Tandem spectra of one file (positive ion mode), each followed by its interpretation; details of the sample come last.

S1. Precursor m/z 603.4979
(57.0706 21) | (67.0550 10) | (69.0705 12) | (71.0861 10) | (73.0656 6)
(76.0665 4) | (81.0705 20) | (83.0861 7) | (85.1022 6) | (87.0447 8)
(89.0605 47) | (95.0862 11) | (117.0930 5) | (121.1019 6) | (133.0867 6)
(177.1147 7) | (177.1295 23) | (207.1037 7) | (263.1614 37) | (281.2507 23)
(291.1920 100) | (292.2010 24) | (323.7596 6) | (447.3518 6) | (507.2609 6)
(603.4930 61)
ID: Small ions: 95.0862 C7H11+, 89.0605 C4H9O2+, 87.0447 C4H7O2+, 85.1022 C6H13+, 83.0861 C6H11+, 81.0705 C6H9+, 73.0656 C4H9O+, 71.0861 C5H11+, 69.0705 C5H9+, 67.0550 C5H7+, 57.0706 C4H9+. No confident formula. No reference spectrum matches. Retention time: 7.2 min.

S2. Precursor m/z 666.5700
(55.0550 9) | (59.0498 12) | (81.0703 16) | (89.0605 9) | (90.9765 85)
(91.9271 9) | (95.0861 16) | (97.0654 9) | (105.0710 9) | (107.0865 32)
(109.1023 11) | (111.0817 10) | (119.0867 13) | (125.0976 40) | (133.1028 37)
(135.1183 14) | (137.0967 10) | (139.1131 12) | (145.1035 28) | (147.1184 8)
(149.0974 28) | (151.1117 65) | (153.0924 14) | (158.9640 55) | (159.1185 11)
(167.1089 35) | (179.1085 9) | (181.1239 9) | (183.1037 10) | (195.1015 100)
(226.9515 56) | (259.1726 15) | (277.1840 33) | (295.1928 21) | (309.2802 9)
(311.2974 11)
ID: Small ions: 119.0867 C9H11+, 111.0817 C7H11O+, 109.1023 C8H13+, 107.0865 C8H11+, 105.0710 C8H9+, 95.0861 C7H11+, 89.0605 C4H9O2+, 81.0703 C6H9+, 59.0498 C3H7O+, 55.0550 C4H7+. No confident formula. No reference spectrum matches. Retention time: 7.4 min.

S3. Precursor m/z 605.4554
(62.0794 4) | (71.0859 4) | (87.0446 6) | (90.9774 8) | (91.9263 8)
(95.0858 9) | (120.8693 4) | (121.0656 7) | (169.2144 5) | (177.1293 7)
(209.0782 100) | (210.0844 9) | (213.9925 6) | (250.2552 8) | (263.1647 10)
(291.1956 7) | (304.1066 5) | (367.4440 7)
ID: Small ions: 121.0656 C8H9O+, 95.0858 C7H11+, 87.0446 C4H7O2+. No confident formula. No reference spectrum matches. Retention time: 7.3 min.

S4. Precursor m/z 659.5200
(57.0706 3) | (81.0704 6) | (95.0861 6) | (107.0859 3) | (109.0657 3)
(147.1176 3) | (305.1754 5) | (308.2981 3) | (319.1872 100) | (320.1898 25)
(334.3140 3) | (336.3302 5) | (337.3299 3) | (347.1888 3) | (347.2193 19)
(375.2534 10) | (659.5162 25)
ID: Small ions: 95.0861 C7H11+, 81.0704 C6H9+. No confident formula. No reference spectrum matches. Retention time: 7.4 min.

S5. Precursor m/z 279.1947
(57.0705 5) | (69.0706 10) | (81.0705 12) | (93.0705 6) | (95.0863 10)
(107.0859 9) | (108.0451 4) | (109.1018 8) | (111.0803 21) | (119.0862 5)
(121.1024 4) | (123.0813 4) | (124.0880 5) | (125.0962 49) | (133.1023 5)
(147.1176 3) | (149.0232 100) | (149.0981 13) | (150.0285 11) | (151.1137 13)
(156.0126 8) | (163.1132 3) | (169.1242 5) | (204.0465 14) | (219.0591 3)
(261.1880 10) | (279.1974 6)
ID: Ion formula C17H27O3+; adduct and structure open. Retention time: 7.6 min.

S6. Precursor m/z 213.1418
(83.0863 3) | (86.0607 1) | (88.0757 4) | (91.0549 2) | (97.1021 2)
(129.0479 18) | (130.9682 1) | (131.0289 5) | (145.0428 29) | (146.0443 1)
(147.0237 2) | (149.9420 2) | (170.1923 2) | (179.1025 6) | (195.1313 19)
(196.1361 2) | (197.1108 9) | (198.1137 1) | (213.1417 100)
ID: Precursor loses H2O to 195.1313. Small ions: 97.1021 C7H13+, 83.0863 C6H11+. No confident formula. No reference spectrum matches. Retention time: 7.6 min.

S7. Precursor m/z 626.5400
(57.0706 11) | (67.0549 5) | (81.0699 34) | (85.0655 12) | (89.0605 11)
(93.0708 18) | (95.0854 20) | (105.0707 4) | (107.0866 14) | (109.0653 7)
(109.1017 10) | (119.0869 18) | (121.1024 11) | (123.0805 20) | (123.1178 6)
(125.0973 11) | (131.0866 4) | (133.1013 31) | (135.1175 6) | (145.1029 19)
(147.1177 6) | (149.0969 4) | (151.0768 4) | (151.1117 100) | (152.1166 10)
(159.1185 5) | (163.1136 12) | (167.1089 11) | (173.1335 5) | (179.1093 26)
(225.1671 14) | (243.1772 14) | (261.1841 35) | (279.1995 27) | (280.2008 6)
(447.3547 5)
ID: Small ions: 173.1335 C13H17+, 147.1177 C11H15+, 135.1175 C10H15+, 133.1013 C10H13+, 123.1178 C9H15+, 109.1017 C8H13+, 107.0866 C8H11+, 95.0854 C7H11+, 93.0708 C7H9+, 89.0605 C4H9O2+, 85.0655 C5H9O+, 81.0699 C6H9+, 57.0706 C4H9+. No confident formula. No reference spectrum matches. Retention time: 7.4 min.

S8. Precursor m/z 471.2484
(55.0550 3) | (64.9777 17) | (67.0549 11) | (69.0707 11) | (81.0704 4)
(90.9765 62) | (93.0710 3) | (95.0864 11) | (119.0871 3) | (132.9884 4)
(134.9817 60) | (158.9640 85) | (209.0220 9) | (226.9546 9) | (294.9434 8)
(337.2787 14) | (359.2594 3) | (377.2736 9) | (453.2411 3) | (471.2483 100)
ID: Ion formula C22H41NaO7P+; adduct and structure open. Another ion of the same compound would help confirm this. Retention time: 7.6 min.

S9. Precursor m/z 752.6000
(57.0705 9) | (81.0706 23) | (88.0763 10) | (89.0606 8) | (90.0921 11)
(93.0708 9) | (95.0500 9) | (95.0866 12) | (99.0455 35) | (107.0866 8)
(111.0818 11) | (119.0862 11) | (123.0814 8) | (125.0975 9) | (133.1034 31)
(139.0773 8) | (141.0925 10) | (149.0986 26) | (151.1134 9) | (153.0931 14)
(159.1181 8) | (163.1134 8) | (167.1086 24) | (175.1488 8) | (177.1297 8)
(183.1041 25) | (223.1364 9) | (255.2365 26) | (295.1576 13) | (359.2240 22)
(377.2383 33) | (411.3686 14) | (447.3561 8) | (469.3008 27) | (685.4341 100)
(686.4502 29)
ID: Best ion formula, uncertain: C44H82NO8+. Some main peaks are unassigned, so the spectrum may be mixed. Retention time: 7.3 min.

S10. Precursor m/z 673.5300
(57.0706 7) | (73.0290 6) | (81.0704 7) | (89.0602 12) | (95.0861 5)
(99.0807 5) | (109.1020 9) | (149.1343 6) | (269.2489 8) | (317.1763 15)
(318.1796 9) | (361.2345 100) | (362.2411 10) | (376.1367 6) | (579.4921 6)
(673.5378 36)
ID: Small ions: 109.1020 C8H13+, 95.0861 C7H11+, 89.0602 C4H9O2+, 81.0704 C6H9+, 73.0290 C3H5O2+, 57.0706 C4H9+. No confident formula. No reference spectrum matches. Retention time: 7.3 min.

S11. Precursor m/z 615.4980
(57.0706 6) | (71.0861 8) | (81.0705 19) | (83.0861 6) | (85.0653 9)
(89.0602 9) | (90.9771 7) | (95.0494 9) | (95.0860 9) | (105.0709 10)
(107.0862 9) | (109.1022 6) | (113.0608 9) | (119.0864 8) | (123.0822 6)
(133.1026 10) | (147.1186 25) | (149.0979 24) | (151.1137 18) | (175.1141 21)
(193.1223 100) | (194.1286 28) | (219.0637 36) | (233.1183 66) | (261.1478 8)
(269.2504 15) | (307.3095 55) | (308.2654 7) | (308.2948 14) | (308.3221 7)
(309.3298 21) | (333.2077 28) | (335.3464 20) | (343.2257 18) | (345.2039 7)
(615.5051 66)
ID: Small ions: 119.0864 C9H11+, 113.0608 C6H9O2+, 109.1022 C8H13+, 107.0862 C8H11+, 105.0709 C8H9+, 95.0860 C7H11+, 89.0602 C4H9O2+, 83.0861 C6H11+, 81.0705 C6H9+, 71.0861 C5H11+, 57.0706 C4H9+. No confident formula. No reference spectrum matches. Retention time: 7.5 min.

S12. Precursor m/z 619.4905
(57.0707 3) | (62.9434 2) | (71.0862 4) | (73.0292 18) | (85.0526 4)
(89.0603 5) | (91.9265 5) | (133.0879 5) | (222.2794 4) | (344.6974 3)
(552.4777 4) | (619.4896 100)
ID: Small ions: 89.0603 C4H9O2+, 73.0292 C3H5O2+, 71.0862 C5H11+, 57.0707 C4H9+. No confident formula. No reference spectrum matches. Retention time: 7.5 min.

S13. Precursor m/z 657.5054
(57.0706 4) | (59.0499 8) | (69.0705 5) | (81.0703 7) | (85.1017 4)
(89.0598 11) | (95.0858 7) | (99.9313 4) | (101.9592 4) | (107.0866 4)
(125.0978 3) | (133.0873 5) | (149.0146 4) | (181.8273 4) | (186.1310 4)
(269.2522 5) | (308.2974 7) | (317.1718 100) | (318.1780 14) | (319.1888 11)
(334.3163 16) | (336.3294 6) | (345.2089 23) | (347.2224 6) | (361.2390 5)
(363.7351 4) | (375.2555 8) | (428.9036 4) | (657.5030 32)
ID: Small ions: 95.0858 C7H11+, 89.0598 C4H9O2+, 81.0703 C6H9+, 59.0499 C3H7O+. No confident formula. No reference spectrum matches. Retention time: 7.2 min.

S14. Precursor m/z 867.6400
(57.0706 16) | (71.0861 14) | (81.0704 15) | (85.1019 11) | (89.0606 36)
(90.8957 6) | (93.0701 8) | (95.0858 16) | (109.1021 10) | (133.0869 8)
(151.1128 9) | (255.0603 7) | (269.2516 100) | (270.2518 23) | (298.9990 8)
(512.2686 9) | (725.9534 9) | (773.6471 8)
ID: Best ion formula, uncertain: C44H92NaO14+. Another ion of the same compound would help confirm this. Some main peaks are unassigned, so the spectrum may be mixed. Retention time: 7.4 min.

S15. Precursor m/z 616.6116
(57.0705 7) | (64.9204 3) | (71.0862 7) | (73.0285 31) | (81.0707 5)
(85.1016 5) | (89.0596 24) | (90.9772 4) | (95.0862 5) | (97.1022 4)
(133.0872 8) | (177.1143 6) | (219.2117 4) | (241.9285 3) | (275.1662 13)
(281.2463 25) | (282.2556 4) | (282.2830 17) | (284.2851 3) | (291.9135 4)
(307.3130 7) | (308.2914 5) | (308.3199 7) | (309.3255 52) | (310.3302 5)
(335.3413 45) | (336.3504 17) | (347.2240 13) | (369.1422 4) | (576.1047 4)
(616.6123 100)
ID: Small ions: 97.1022 C7H13+, 95.0862 C7H11+, 89.0596 C4H9O2+, 85.1016 C6H13+, 81.0707 C6H9+, 73.0285 C3H5O2+, 71.0862 C5H11+, 57.0705 C4H9+. No confident formula. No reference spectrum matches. Retention time: 7.2 min.

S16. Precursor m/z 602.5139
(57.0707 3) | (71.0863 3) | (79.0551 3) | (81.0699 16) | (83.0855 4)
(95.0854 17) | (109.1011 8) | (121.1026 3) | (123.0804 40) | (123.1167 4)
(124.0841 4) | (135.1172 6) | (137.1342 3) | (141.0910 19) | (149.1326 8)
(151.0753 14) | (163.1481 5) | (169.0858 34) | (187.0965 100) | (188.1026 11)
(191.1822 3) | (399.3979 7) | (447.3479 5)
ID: Ranked ion formulas (unconfirmed): C38H68NO4+, score 0.60. Top candidate: [M+NH4]+ of C38H64O4. Assuming C38H68NO4+: assigned ions: 447.3479 C28H47O4+, 399.3979 C29H51+, 187.0965 C9H15O4+, 169.0858 C9H13O3+, 163.1481 C12H19+, 151.0753 C9H11O2+, 149.1326 C11H17+, 141.0910 C8H13O2+, 135.1172 C10H15+, 123.1167 C9H15+, 109.1011 C8H13+, 95.0854 C7H11+, 83.0855 C6H11+, 81.0699 C6H9+. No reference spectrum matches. Retention time: 7.6 min.

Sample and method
Source: Homo sapiens
MS platform: Q Exactive
Preparation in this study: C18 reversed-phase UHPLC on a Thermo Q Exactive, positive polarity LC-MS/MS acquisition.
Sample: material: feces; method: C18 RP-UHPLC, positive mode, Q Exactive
Dataset: ONR HumanStudy
Tags: Sleep
Repository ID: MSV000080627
